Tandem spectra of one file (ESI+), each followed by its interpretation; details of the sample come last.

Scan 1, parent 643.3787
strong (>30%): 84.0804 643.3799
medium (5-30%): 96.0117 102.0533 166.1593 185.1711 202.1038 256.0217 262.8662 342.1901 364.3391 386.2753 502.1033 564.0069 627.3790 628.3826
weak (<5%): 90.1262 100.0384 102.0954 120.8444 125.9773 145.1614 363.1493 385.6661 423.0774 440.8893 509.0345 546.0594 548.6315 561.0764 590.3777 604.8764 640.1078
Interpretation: Low-mass fragments fit 166.1593 C11H20N+, 84.0804 C5H10N+. Eluted at 9.2 min.

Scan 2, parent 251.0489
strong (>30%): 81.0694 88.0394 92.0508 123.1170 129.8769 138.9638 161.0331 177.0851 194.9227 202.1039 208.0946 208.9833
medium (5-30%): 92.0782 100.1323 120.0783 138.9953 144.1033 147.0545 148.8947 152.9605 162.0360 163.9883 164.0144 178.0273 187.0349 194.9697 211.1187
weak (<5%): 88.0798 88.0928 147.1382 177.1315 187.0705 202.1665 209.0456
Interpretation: Low-mass fragments fit 81.0694 C6H9+. Eluted at 9.3 min.

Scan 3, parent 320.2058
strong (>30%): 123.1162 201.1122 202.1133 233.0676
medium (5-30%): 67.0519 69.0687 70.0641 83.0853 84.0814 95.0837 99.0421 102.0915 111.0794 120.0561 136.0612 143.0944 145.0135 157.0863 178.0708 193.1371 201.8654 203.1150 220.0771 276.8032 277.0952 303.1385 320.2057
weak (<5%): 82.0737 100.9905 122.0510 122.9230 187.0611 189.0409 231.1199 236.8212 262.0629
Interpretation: Low-mass fragments fit 157.0863 C8H13O3+, 123.1162 C9H15+, 102.0915 C5H12NO+, 84.0814 C5H10N+, 83.0853 C6H11+. Eluted at 9.5 min.

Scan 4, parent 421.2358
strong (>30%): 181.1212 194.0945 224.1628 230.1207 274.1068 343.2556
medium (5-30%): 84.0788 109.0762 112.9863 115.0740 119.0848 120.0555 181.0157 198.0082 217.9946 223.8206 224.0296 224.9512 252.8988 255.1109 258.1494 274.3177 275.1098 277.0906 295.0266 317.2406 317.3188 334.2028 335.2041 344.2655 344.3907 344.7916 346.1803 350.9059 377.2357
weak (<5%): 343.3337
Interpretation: Low-mass fragments fit 120.0555 C6H6N3+, 119.0848 C9H11+, 109.0762 C6H9N2+. Eluted at 9.7 min.

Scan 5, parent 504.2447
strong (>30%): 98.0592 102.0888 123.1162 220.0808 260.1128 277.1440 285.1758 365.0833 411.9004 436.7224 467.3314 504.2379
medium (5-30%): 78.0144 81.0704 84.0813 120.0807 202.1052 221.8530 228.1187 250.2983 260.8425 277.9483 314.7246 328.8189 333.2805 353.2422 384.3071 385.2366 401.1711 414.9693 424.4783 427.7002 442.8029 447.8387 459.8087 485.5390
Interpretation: Low-mass fragments fit 123.1162 C9H15+, 120.0807 C8H10N+, 84.0813 C5H10N+, 81.0704 C6H9+. Eluted at 10.0 min.

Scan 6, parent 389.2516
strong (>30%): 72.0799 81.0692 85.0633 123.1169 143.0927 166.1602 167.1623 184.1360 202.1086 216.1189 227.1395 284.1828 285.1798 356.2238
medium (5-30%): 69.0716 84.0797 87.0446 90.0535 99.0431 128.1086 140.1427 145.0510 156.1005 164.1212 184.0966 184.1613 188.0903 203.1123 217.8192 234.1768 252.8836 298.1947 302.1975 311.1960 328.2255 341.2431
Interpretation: Low-mass fragments fit 143.0927 C5H11N4O+, 140.1427 C9H18N+, 123.1169 C9H15+, 87.0446 C4H7O2+, 81.0692 C6H9+, 72.0799 C4H10N+. Eluted at 10.0 min.

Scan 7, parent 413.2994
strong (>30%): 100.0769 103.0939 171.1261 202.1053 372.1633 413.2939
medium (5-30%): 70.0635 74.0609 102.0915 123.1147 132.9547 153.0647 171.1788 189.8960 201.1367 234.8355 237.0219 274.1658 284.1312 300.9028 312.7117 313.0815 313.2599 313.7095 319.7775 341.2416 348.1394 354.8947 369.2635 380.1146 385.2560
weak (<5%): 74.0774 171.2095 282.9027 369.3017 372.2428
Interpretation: Low-mass fragments fit 102.0915 C5H12NO+, 74.0609 C3H8NO+. Eluted at 10.0 min.

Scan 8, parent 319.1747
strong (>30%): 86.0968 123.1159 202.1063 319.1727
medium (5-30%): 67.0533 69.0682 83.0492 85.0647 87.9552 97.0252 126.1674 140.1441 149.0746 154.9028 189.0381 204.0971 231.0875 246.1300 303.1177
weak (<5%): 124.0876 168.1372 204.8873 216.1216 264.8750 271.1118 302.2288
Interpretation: Low-mass fragments fit 140.1441 C9H18N+, 86.0968 C5H12N+. Eluted at 10.3 min.

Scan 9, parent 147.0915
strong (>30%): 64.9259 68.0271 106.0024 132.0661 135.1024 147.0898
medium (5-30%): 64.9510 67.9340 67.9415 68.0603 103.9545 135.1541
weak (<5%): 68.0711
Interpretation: Ion formula probably C9H11N2+. This scan alone may not settle the call. Some main peaks are unassigned, so the spectrum may be mixed. Eluted at 10.3 min.

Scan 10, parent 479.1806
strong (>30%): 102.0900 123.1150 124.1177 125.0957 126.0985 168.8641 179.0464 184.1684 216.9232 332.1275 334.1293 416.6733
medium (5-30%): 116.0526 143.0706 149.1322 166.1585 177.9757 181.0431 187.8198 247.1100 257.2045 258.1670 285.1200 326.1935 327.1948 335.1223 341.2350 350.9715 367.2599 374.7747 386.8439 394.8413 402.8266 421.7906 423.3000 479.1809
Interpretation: Low-mass fragments fit 166.1585 C11H20N+, 149.1322 C11H17+, 143.0706 C7H11O3+. Eluted at 10.4 min.

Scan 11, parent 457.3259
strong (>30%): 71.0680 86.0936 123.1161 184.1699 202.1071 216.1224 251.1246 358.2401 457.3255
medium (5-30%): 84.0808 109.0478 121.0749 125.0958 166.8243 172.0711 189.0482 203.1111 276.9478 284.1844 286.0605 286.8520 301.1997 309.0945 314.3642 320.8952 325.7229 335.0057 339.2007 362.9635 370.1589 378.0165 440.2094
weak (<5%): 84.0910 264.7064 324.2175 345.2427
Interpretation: Low-mass fragments fit 172.0711 C6H10N3O3+, 123.1161 C9H15+, 84.0808 C5H10N+. Eluted at 10.4 min.

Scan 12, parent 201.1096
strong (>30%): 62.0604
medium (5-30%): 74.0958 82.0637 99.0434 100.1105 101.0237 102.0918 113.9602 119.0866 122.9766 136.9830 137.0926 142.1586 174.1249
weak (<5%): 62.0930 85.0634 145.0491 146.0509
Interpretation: Low-mass fragments fit 62.0604 C2H8NO+. Eluted at 10.4 min.

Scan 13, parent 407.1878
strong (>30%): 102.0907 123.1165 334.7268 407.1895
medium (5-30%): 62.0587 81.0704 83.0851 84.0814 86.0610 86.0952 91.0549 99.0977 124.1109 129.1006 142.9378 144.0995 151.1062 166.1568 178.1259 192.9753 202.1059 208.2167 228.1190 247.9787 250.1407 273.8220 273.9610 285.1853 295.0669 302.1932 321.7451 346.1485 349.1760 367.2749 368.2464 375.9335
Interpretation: Low-mass fragments fit 123.1165 C9H15+, 91.0549 C7H7+, 84.0814 C5H10N+, 83.0851 C6H11+, 81.0704 C6H9+. Eluted at 10.5 min.

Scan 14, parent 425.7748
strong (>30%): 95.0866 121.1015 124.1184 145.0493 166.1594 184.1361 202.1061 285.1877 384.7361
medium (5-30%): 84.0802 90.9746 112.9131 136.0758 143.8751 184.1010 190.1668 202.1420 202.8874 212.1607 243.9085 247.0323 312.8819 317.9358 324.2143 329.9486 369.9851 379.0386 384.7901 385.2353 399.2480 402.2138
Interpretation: Low-mass fragments fit 166.1594 C11H20N+, 121.1015 C9H13+, 84.0802 C5H10N+. Eluted at 10.7 min.

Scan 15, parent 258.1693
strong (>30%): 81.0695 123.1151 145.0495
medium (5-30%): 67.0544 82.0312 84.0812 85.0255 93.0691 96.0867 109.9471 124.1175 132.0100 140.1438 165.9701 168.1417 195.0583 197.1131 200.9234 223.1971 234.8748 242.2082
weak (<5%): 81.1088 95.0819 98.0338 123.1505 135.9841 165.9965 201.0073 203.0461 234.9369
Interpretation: Ion formula probably C13H24NO4+. Eluted at 10.9 min.

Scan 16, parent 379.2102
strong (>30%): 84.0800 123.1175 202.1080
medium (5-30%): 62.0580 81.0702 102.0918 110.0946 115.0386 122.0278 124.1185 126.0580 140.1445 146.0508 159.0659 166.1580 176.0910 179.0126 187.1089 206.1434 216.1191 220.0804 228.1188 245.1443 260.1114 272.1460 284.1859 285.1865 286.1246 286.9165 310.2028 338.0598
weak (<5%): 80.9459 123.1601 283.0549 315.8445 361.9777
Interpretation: Low-mass fragments fit 123.1175 C9H15+, 115.0386 C5H7O3+, 102.0918 C5H12NO+, 84.0800 C5H10N+, 81.0702 C6H9+. Eluted at 10.9 min.

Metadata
Organism or sample type: Homo sapiens
Mass spectrometer: 6540 Q-TOF LC/MS
Material: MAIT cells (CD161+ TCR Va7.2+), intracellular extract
Treatment: anti-CD3/CD28 antibodies
Time: 16 h
Title: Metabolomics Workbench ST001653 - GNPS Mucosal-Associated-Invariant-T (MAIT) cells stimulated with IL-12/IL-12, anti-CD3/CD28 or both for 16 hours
